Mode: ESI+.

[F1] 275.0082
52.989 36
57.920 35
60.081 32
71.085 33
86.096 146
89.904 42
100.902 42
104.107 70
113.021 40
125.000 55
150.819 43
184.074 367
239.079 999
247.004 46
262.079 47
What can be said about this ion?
Not annotated. Eluted at 162 s.

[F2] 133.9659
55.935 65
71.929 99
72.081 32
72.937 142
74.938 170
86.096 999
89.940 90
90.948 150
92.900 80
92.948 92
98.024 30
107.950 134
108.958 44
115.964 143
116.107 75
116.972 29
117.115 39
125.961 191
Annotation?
Likely inorganic or metal-containing ion. Eluted at 163 s.

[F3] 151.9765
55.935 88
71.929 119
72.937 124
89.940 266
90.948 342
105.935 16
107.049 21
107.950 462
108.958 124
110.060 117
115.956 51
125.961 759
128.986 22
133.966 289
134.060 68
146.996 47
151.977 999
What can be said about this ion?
Likely inorganic or metal-containing ion. Eluted at 161 s.

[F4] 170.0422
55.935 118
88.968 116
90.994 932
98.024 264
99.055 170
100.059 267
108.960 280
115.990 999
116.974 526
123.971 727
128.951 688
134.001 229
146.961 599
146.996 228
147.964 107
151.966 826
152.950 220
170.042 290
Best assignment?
Composition C5H9NNaO4+; not identified further. This ion alone may not settle the call. Much of the strong signal is not assigned to this ion. Eluted at 162 s.

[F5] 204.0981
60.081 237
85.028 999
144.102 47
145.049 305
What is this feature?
Tentatively 5-(carbamoylamino)-2-formamidopentanoic acid, NC(=O)NCCCC(NC=O)C(=O)O (C7H13N3O4, [M+H]+). Class: Carboxylic acids and derivatives. This ion alone may not settle the call. Eluted at 163 s.
Fragment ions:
  60.081 C3H10N+
  85.028 C4H5O2+
  145.049 C6H9O4+ loss of CH5N3

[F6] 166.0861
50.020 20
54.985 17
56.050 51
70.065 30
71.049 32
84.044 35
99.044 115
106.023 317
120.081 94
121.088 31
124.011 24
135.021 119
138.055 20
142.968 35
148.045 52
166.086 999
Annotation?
Composition C9H12NO2+; not identified further. Eluted at 161 s.

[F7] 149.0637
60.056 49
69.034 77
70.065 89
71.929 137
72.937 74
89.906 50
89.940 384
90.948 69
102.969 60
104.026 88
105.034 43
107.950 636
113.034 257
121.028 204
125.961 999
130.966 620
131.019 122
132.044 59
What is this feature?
By mass alone: 70.065 C4H8N+. Eluted at 161 s.

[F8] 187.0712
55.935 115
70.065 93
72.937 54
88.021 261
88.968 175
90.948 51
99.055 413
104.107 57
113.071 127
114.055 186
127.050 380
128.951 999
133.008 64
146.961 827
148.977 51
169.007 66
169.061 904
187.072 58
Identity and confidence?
Likely formula C7H10N2O4 ([M+H]+, ion C7H11N2O4+). Eluted at 161 s.

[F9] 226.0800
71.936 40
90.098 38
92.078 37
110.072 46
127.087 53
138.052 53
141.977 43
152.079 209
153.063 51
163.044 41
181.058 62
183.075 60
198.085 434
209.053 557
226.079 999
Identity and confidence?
Likely 5-(carbamoylamino)-2-formamidopentanoic acid, NC(=O)NCCCC(NC=O)C(=O)O (C7H13N3O4, [M+Na]+). Class: Carboxylic acids and derivatives. Eluted at 162 s.
Possible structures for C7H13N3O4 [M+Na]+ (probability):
  5-(carbamoylamino)-2-formamidopentanoic acid, NC(=O)NCCCC(NC=O)C(=O)O, p=0.72
  not listed, p=0.28
Fragment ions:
  110.072 C5H8N3+
  127.087 C6H11N2O+ loss of CH2NNaO3
  138.052 C5H9NNaO2+ loss of C2H4N2O2
  152.079 C5H11N3NaO+ loss of C2H2O3
  153.063 C5H10N2NaO2+ loss of C2H3NO2
  181.058 C6H10N2NaO3+ loss of CH3NO
  183.075 C6H12N2NaO3+ loss of HNCO
  198.085 C6H13N3NaO3+ loss of CO
  209.053 C7H10N2NaO4+ loss of NH3
  226.079 C7H13N3NaO4+ (precursor)

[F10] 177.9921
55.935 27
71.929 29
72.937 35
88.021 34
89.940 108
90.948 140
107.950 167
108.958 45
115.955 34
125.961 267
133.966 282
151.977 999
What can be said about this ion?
Likely inorganic or metal-containing ion. Eluted at 161 s.

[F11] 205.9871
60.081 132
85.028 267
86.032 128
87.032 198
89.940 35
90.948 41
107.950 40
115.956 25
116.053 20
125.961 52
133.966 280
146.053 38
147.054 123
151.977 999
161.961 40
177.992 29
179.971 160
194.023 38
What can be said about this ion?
Likely inorganic or metal-containing ion. Eluted at 161 s.

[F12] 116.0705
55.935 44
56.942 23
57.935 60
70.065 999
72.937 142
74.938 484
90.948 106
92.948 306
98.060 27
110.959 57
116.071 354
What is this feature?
Composition C5H10NO2+; not identified further. May be an in-source fragment. Eluted at 163 s.

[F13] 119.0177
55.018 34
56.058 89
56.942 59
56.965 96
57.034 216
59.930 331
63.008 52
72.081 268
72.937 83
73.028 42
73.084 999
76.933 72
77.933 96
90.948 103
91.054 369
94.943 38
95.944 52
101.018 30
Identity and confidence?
By mass alone: 57.034 C3H5O+. Eluted at 160 s.

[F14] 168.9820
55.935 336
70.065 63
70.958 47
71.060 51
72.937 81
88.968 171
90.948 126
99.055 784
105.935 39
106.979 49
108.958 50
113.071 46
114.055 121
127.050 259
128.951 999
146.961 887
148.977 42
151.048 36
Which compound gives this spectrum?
Reads as iron adduct ion (FeC5H7NO2+). Eluted at 163 s.

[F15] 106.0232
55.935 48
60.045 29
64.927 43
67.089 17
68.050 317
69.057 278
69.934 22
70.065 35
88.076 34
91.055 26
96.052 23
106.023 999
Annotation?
No confident match or formula. Eluted at 163 s.

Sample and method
Species: Homo sapiens
Method: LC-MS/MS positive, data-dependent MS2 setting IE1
Material: serum
Project: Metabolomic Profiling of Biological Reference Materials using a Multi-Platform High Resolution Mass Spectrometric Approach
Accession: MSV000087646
